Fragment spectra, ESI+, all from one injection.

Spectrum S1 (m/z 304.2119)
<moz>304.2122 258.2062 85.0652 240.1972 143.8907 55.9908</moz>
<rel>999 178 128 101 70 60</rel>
<annotation>"precursor" "C14H28NO3+ (CH2O2 lost)" "C5H9O+" "" "" ""</annotation>
Result: C15H30NO5+; most likely C15H29NO5 as [M+H]+. No structure assigned. Elutes at 2.6 min.
Structure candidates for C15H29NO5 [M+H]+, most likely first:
3,4,5,6-tetrahydroxy-1-nonylazepan-2-one, CCCCCCCCCN1CC(O)C(O)C(O)C(O)C1=O, p=0.05
CCCCCCCCCN1C(CO)C(O)C(O)C1C(=O)O, p=0.05
CCCCCCCCCN1CC(O)C(O)C(O)C1C(=O)O (in silico), p=0.03
other, p=0.87

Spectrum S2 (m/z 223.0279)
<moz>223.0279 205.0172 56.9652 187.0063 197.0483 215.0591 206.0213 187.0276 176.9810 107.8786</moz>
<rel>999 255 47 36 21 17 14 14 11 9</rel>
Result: Losses from the precursor: H2O to 205.0172, 2 H2O to 187.0063. Formula: undetermined. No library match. Elutes at 2.6 min.

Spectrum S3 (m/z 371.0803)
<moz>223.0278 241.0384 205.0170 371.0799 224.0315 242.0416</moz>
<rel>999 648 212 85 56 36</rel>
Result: Reads as metal adduct ion. Elutes at 2.6 min.

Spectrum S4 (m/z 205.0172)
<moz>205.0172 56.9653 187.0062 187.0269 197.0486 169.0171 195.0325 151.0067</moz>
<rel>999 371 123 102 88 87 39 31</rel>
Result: Probably not a sample metabolite as such: calcium adduct ion, CaC9H9O3+. Elutes at 2.6 min.

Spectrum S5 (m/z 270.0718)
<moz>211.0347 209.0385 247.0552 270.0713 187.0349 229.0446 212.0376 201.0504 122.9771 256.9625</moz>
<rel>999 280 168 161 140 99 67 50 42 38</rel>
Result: Ranked ion formulas (unconfirmed): C10H12N3O6+ (41% of fragment height); C13H17ClNOS+ (54% of fragment height). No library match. Elutes at 2.6 min.

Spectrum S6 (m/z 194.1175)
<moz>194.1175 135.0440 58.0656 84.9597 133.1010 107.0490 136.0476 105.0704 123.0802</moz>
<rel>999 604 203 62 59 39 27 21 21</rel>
<annotation>"precursor" "C8H7O2+ (C3H9N lost)" "C3H8N+" "" "C10H13+ (CH3NO2 lost)" "C7H7O+ (C4H9NO lost)" "" "" ""</annotation>
Result: Tentatively (4-carboxyphenyl)methyl-trimethylazanium, C[N+](C)(C)Cc1ccc(C(=O)O)cc1 (C11H16NO2, [M]+). Elutes at 2.6 min.
Structure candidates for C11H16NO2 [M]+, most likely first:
(4-carboxyphenyl)methyl-trimethylazanium, C[N+](C)(C)Cc1ccc(C(=O)O)cc1, p=0.56
(3-carboxyphenyl)methyl-trimethylazanium, C[N+](C)(C)Cc1cccc(C(=O)O)c1, p=0.06
other, p=0.38

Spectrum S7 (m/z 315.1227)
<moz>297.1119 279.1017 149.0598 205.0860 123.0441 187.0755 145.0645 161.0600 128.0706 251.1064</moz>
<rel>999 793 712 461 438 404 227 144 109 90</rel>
<annotation>"C18H17O4+ (H2O lost)" "C18H15O3+ (2 H2O lost)" "C9H9O2+" "C12H13O3+" "C7H7O2+" "C12H11O2+" "C10H9O+" "C10H9O2+" "" "C17H15O2+ (CH2O2 + H2O lost)"</annotation>
Result: [M+H]+ of C18H18O5; a weak lead is 5-Hydroxyenterolactone, O=C1OCC(Cc2cccc(O)c2)C1Cc1cc(O)cc(O)c1 or something close to it. Elutes at 2.6 min.
Structure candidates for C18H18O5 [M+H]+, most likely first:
4-Hydroxyenterolactone, O=C1OCC(Cc2cccc(O)c2)C1Cc1ccc(O)c(O)c1, p=0.14
4'-Hydroxyenterolactone, O=C1OCC(Cc2ccc(O)c(O)c2)C1Cc1cccc(O)c1, p=0.11
5-Hydroxyenterolactone, O=C1OCC(Cc2cccc(O)c2)C1Cc1cc(O)cc(O)c1, p=0.05
2'-Hydroxyenterolactone, O=C1OCC(Cc2cccc(O)c2O)C1Cc1cccc(O)c1, p=0.05
2-Hydroxyenterolactone, O=C1OCC(Cc2cccc(O)c2)C1Cc1cccc(O)c1O, p=0.04
other, p=0.61

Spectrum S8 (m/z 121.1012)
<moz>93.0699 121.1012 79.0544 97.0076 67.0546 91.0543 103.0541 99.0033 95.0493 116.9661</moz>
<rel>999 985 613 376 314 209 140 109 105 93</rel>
<annotation>"C7H9+ (C2H4 lost)" "precursor" "C6H7+ (C3H6 lost)" "" "C5H7+ (C4H6 lost)" "C7H7+ (C2H6 lost)" "" "" "" ""</annotation>
Result: C9H13+; most likely C9H14O as [M+H-H2O]+. No structure assigned. This scan alone may not settle the call. Elutes at 2.7 min.
Structure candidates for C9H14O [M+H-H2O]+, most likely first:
cyclonona-2,6-dien-1-ol, OC1C=CCCC=CCC1, p=0.05
nona-3,5,7-trien-2-ol, CC=CC=CC=CC(C)O, p=0.03
other, p=0.92

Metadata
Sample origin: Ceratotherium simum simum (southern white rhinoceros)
Acquired on: Q Exactive
Material: feces
Setting: zoo
Health: healthy
Sex: female
Latitude and longitude as deposited: 32.88 N, 117.23 W
Extract: methanol-water (1:1)
Method: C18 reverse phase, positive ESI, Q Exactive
Title: SD Zoo - Rhino fecal samples 2019
